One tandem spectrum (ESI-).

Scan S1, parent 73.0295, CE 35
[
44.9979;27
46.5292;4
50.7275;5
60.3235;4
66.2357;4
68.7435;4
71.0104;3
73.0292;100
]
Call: The ion is C3H5O2-. RT = 17 s.
Peak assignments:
m/z 44.9979 CHO2- loss of C2H4
m/z 73.0292 precursor
Possible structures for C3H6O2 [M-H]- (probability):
6% propionate, CCC(=O)O
4% Hydroxyacetone, CC(=O)CO
90% other

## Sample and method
Organism: Homo sapiens
MS platform: Thermo Orbitrap Fusion Lumos Tribrid
Preparation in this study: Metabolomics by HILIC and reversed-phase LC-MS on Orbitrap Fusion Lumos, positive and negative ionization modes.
Treatment: rapamycin (mTOR inhibitor)
Material: CAR-T cells
Health: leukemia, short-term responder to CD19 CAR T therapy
Method: HILIC negative mode
Data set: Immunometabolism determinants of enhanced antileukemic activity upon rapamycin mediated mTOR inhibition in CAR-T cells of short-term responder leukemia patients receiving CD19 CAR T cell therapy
